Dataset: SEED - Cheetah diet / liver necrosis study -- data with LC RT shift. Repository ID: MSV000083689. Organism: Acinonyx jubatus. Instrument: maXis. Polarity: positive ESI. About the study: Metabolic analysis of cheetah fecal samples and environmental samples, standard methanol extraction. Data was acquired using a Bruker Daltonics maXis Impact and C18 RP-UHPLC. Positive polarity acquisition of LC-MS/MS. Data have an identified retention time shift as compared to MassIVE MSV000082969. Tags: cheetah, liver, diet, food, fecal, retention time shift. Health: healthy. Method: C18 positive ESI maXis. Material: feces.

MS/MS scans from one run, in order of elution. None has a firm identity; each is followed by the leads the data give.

{"spectrumId": "S1", "parentMz": 456.2445, "retentionTimeS": 156, "masses": [70.0646, 84.0448, 86.0959, 110.0714, 116.0701, 126.0537, 129.1020, 136.0762, 143.1166, 155.0832, 173.0909, 195.0758, 196.0836, 201.0861, 223.0713, 224.0730, 231.0972, 245.1120, 294.1425, 326.0380, 342.1643, 343.1605], "heights": [121, 71, 268, 106, 220, 85, 292, 88, 102, 174, 164, 931, 68, 87, 999, 133, 75, 589, 135, 83, 458, 91], "ion": ["C4H8N+", "C4H6NO+", "C5H12N+", "C5H8N3+", "C5H10NO2+", "", "C6H13N2O+", "C8H10NO+", "", "", "C7H13N2O3+", "C9H11N2O3+", "", "C8H13N2O4+", "C10H11N2O4+", "", "C9H15N2O5+", "C10H17N2O5+", "", "", "C15H24N3O6+", "C14H23N4O6+"]}
ID: Ion formula probably C20H34N5O7+. The call may need more than this one scan.

{"spectrumId": "S2", "parentMz": 334.1800, "retentionTimeS": 157, "masses": [70.0647, 86.0965, 87.0997, 104.0505, 110.0708, 116.0705, 120.0804, 128.0730, 129.1006, 133.0330, 143.1188, 147.1155, 150.0546, 156.0788, 157.1330, 158.1381, 173.1287, 185.1263, 188.0728, 216.1249, 225.1058, 234.1228], "heights": [97, 896, 59, 53, 65, 64, 61, 44, 54, 84, 46, 44, 77, 58, 999, 51, 85, 78, 67, 45, 43, 140], "ion": ["C4H8N+", "C5H12N+", "", "", "C5H8N3+", "C5H10NO2+", "C8H10N+", "", "", "", "", "", "C8H8NO2+", "", "C8H17N2O+", "", "C8H17N2O2+", "", "C8H14NO2S+", "", "C11H17N2OS+", "C12H16N3O2+"]}
ID: [M+H]+ of C14H27N3O4S; a weak lead is Ala-Leu-Met, CSCCC(NC(=O)C(CC(C)C)NC(=O)C(C)N)C(=O)O or something close to it.
Candidates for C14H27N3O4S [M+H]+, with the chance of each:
  Ala-Leu-Met, CSCCC(NC(=O)C(CC(C)C)NC(=O)C(C)N)C(=O)O: 0.20
  Ala-Ile-Met, CCC(C)C(NC(=O)C(C)N)C(=O)NC(CCSC)C(=O)O: 0.12
  not listed: 0.68

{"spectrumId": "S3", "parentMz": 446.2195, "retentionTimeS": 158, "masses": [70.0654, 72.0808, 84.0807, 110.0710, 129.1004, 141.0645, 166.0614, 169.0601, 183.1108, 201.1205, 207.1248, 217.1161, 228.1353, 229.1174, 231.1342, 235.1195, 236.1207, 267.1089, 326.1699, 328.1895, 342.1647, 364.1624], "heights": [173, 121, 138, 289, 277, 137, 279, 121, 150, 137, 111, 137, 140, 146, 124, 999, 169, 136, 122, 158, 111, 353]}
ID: By mass alone: 169.0601 C7H9N2O3+, 110.0710 C5H8N3+, 84.0807 C5H10N+, 72.0808 C4H10N+, 70.0654 C4H8N+. Possible markers: 110.0710 (histidine immonium), 70.0654 (proline immonium).

{"spectrumId": "S4", "parentMz": 713.3464, "retentionTimeS": 159, "masses": [155.0803, 171.0759, 185.0929, 242.1139, 260.1243, 261.1281, 268.1263, 284.1600, 317.1458, 337.1510, 341.1453, 355.1615, 369.2126, 397.2071, 412.1822, 426.2422, 430.1928, 431.1967, 432.2010, 454.2291, 543.2755, 713.3464], "heights": [33, 170, 26, 42, 353, 52, 31, 32, 102, 50, 23, 49, 29, 33, 42, 34, 999, 184, 35, 43, 48, 497], "ion": ["", "C7H11N2O3+", "", "", "", "", "", "", "", "", "", "", "", "", "C17H26N5O7+", "", "C17H28N5O8+", "", "", "C20H32N5O7+", "C23H39N6O9+", "C30H49N8O12+ (precursor)"]}
ID: Ion formula probably C30H49N8O12+. Class: Polypeptides.

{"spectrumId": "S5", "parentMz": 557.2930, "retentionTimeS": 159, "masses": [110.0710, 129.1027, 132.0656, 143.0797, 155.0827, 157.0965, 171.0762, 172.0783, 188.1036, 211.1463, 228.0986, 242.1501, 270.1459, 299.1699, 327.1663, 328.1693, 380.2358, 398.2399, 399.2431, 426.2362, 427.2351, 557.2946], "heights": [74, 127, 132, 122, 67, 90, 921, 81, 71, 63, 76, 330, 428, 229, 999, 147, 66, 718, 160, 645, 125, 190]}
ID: Formula candidates: C24H41N6O9+, score 0.12. By mass alone: 171.0762 C7H11N2O3+, 157.0965 C7H13N2O2+, 132.0656 C5H10NO3+, 110.0710 C5H8N3+.

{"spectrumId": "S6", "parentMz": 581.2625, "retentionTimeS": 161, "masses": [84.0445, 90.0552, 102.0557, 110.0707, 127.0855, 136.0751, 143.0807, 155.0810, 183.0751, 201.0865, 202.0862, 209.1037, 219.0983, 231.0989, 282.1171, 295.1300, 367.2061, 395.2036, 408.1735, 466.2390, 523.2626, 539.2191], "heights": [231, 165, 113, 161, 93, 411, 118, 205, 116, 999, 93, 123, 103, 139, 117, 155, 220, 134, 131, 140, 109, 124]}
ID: By mass alone: 155.0810 C7H11N2O2+, 143.0807 C6H11N2O2+, 136.0751 C8H10NO+, 110.0707 C5H8N3+, 90.0552 C3H8NO2+, 84.0445 C4H6NO+. Possible markers: 136.0751 (tyrosine immonium), 110.0707 (histidine immonium), 84.0445 (glutamate or glutamine fragment).

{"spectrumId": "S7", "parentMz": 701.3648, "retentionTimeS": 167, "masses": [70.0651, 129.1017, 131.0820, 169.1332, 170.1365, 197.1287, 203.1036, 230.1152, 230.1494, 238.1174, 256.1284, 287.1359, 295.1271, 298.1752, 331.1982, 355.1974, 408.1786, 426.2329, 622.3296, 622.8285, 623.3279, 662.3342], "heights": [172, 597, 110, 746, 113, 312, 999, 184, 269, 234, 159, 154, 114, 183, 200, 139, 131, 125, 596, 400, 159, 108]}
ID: By mass alone: 169.1332 C9H17N2O+, 129.1017 C6H13N2O+, 70.0651 C4H8N+. Possible markers: 70.0651 (proline immonium).

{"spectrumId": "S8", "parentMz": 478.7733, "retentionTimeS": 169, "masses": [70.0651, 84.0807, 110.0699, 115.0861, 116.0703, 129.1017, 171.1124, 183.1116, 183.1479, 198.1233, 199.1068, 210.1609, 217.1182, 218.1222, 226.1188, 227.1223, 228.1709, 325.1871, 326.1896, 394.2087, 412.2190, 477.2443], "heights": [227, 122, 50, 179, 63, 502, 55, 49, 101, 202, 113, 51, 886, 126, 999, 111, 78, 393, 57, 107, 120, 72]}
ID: By mass alone: 171.1124 C8H15N2O2+, 129.1017 C6H13N2O+, 116.0703 C5H10NO2+, 115.0861 C5H11N2O+, 84.0807 C5H10N+, 70.0651 C4H8N+. Possible markers: 70.0651 (proline immonium).

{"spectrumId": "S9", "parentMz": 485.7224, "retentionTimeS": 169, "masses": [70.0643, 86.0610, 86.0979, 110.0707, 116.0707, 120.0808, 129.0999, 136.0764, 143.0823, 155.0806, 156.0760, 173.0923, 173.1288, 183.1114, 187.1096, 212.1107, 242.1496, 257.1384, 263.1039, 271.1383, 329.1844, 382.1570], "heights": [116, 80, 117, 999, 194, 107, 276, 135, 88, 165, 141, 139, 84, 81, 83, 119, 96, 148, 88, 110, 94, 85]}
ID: By mass alone: 173.0923 C7H13N2O3+, 156.0760 C6H10N3O2+, 120.0808 C8H10N+, 116.0707 C5H10NO2+, 110.0707 C5H8N3+. Possible markers: 110.0707 (histidine immonium).

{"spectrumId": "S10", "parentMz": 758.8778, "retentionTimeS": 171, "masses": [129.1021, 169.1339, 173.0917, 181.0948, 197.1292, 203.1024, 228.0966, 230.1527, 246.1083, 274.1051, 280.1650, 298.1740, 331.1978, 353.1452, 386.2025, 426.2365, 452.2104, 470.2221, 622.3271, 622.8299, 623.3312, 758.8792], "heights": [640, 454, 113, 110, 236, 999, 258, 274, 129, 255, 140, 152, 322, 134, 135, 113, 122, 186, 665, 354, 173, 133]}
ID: By mass alone: 173.0917 C7H13N2O3+, 129.1021 C6H13N2O+.

{"spectrumId": "S11", "parentMz": 731.3573, "retentionTimeS": 172, "masses": [185.1281, 187.0696, 201.0864, 201.1242, 211.1070, 214.1188, 229.1182, 244.0929, 258.1077, 315.1307, 325.1529, 343.1632, 344.1445, 428.2135, 444.1766, 454.1927, 472.2006, 525.2298, 543.2439, 656.3261, 657.3239, 731.3549], "heights": [274, 253, 397, 629, 231, 427, 221, 999, 302, 797, 330, 280, 213, 376, 329, 468, 316, 472, 561, 483, 234, 503], "ion": ["C9H17N2O2+", "C5H9N5O3+•", "C8H13N2O4+", "", "C10H15N2O3+", "C9H16N3O3+", "", "", "C10H16N3O5+", "C13H15N8O2+", "", "", "", "C18H30N5O7+", "C24H28O8+•", "C19H28N5O8+", "C18H34NO13+", "", "", "", "", "C30H51N8O13+ (precursor)"]}
ID: Ion C30H51N8O13+, likely [M+H]+ of C30H50N8O13; structure open. Class: Polypeptides.

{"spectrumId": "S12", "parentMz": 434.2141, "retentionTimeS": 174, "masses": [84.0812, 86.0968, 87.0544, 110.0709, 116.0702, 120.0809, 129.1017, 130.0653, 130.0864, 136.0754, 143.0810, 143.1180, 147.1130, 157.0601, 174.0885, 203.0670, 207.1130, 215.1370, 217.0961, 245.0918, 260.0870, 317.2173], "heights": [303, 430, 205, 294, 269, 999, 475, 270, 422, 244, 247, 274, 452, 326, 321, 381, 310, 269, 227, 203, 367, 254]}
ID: By mass alone: 157.0601 C6H9N2O3+, 147.1130 C6H15N2O2+, 143.1180 C7H15N2O+, 143.0810 C6H11N2O2+, 136.0754 C8H10NO+, 130.0864 C6H12NO2+, 130.0653 C9H8N+, 129.1017 C6H13N2O+, 120.0809 C8H10N+, 116.0702 C5H10NO2+, 110.0709 C5H8N3+, 86.0968 C5H12N+. Possible markers: 136.0754 (tyrosine immonium), 130.0653 (indole methylene), 120.0809 (phenylalanine immonium).

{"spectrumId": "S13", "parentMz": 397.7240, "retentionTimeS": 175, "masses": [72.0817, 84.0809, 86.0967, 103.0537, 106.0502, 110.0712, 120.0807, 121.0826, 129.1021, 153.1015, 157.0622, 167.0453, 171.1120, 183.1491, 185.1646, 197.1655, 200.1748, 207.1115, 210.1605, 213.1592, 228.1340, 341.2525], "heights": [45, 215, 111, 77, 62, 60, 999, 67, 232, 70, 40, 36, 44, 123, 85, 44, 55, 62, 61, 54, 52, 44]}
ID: By mass alone: 153.1015 C8H13N2O+, 129.1021 C6H13N2O+, 120.0807 C8H10N+, 110.0712 C5H8N3+, 106.0502 C3H8NO3+, 103.0537 C8H7+, 86.0967 C5H12N+, 84.0809 C5H10N+. Possible markers: 120.0807 (phenylalanine immonium), 84.0809 (lysine or pipecolate immonium).

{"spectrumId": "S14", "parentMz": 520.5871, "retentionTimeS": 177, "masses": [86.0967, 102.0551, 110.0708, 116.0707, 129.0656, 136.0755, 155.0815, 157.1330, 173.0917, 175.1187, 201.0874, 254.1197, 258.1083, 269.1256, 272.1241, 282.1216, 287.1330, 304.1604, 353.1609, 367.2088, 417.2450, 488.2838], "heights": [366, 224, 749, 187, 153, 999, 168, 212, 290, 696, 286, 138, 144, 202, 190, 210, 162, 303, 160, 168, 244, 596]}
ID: By mass alone: 173.0917 C7H13N2O3+, 157.1330 C8H17N2O+, 155.0815 C7H11N2O2+, 136.0755 C8H10NO+, 129.0656 C5H9N2O2+, 116.0707 C5H10NO2+, 110.0708 C5H8N3+, 102.0551 C4H8NO2+, 86.0967 C5H12N+. Possible markers: 136.0755 (tyrosine immonium), 110.0708 (histidine immonium), 86.0967 (leucine or isoleucine immonium).

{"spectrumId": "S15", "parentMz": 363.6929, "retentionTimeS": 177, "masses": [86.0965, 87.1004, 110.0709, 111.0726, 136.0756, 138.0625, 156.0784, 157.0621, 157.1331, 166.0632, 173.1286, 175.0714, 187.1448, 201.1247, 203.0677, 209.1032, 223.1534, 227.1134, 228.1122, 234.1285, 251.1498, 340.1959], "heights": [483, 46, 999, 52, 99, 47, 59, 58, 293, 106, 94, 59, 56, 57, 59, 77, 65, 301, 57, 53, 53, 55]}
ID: By mass alone: 157.1331 C8H17N2O+, 136.0756 C8H10NO+, 110.0709 C5H8N3+, 86.0965 C5H12N+. Possible markers: 110.0709 (histidine immonium), 86.0965 (leucine or isoleucine immonium).

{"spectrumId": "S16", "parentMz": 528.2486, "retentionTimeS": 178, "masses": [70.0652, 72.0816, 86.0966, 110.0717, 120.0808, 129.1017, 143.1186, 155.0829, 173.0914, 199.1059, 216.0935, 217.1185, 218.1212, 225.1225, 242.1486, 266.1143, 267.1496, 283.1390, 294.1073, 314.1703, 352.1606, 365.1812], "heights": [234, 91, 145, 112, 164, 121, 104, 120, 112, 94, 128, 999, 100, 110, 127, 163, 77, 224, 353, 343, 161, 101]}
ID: Formula candidates: C23H38N5O7S+, score 0.09. By mass alone: 173.0914 C7H13N2O3+, 129.1017 C6H13N2O+, 120.0808 C8H10N+, 86.0966 C5H12N+, 70.0652 C4H8N+. Possible markers: 120.0808 (phenylalanine immonium), 70.0652 (proline immonium).

{"spectrumId": "S17", "parentMz": 615.3457, "retentionTimeS": 179, "masses": [70.0653, 86.0953, 101.0702, 129.1023, 136.0766, 169.1346, 173.0913, 187.1443, 196.1430, 197.1295, 214.1551, 224.1390, 225.1241, 286.1750, 294.1428, 353.1842, 356.1926, 357.1799, 370.2109, 374.2035, 597.3309, 613.3715], "heights": [290, 265, 356, 261, 358, 510, 415, 476, 558, 999, 438, 382, 346, 420, 426, 555, 476, 283, 315, 276, 351, 561], "ion": ["C4H8N+", "C5H12N+", "C4H9N2O+", "C6H13N2O+", "", "", "C7H13N2O3+", "C9H19N2O2+", "C8H16N6+•", "", "C10H20N3O2+", "C11H18N3O2+", "", "C13H24N3O4+", "C12H18N6O3+•", "", "C15H26N5O5+", "", "", "C15H28N5O6+", "", ""]}
ID: Ion C26H47N8O9+, likely [M+H]+ of C26H46N8O9; structure open.

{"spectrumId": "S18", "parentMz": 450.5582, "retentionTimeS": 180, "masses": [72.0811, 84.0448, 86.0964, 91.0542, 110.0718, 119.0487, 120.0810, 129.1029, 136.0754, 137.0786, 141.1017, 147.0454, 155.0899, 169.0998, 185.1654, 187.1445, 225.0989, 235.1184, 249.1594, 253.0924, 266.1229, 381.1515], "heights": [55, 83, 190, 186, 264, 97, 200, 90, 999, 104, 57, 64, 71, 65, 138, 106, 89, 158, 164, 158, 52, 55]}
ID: By mass alone: 141.1017 C7H13N2O+, 136.0754 C8H10NO+, 120.0810 C8H10N+, 91.0542 C7H7+, 86.0964 C5H12N+, 72.0811 C4H10N+. Possible markers: 136.0754 (tyrosine immonium), 120.0810 (phenylalanine immonium), 91.0542 (benzyl or tropylium).

{"spectrumId": "S19", "parentMz": 251.1018, "retentionTimeS": 180, "masses": [84.0801, 88.0403, 92.0516, 94.0642, 99.0066, 104.0496, 118.0657, 120.0439, 120.0792, 129.1024, 132.0436, 136.0746, 146.0598, 147.0593, 150.0545, 172.0837, 174.0546, 180.0961, 192.0624, 198.0679, 209.1273, 243.0871], "heights": [56, 49, 41, 131, 63, 56, 83, 112, 41, 47, 144, 91, 999, 68, 53, 64, 139, 38, 57, 42, 38, 127], "ion": ["C5H10N+", "", "", "C6H8N+ from *c1ccccc1N", "C4H3O3+", "C7H6N+", "C8H8N+", "C7H6NO+ from *C(=O)c1ccccc1N", "", "", "C8H6NO+", "C8H10NO+ from *CC(=O)c1ccccc1N", "C9H8NO+", "", "C8H8NO2+", "", "C10H8NO2+ loss of C2H7NO2", "", "", "", "", ""]}
ID: Likely 2-acetamido-4-(2-aminophenyl)-4-oxobutanoic acid, CC(=O)NC(CC(=O)c1ccccc1N)C(=O)O (C12H14N2O4, [M+H]+). Class: Organooxygen compounds.
Candidates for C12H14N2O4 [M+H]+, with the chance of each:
  2-acetamido-4-(2-aminophenyl)-4-oxobutanoic acid, CC(=O)NC(CC(=O)c1ccccc1N)C(=O)O: 0.82
  not listed: 0.18

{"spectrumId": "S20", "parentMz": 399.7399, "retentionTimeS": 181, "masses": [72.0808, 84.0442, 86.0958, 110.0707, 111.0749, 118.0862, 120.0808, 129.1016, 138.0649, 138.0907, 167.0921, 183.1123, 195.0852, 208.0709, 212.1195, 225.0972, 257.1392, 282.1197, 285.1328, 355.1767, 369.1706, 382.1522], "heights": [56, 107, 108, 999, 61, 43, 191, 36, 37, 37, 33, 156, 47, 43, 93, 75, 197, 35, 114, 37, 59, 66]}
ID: By mass alone: 120.0808 C8H10N+, 110.0707 C5H8N3+, 86.0958 C5H12N+, 84.0442 C4H6NO+, 72.0808 C4H10N+. Possible markers: 120.0808 (phenylalanine immonium), 110.0707 (histidine immonium).

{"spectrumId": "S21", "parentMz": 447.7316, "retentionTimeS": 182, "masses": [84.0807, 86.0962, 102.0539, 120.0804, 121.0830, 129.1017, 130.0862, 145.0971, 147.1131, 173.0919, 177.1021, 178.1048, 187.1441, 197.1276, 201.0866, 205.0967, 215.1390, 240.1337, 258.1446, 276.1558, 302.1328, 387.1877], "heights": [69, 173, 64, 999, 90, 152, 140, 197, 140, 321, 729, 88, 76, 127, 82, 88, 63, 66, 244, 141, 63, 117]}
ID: By mass alone: 173.0919 C7H13N2O3+, 145.0971 C6H13N2O2+, 130.0862 C6H12NO2+, 129.1017 C6H13N2O+, 120.0804 C8H10N+, 86.0962 C5H12N+, 84.0807 C5H10N+. Possible markers: 120.0804 (phenylalanine immonium), 86.0962 (leucine or isoleucine immonium).

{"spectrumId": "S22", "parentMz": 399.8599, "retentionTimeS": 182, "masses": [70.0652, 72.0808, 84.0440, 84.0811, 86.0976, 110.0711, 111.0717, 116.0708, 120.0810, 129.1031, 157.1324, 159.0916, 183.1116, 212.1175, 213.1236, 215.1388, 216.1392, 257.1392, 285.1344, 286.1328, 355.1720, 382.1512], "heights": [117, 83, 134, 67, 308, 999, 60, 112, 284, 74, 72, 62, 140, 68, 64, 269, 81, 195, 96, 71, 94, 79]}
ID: By mass alone: 159.0916 C10H11N2+, 120.0810 C8H10N+, 116.0708 C5H10NO2+, 110.0711 C5H8N3+, 84.0811 C5H10N+, 84.0440 C4H6NO+, 72.0808 C4H10N+, 70.0652 C4H8N+. Possible markers: 120.0810 (phenylalanine immonium), 110.0711 (histidine immonium).
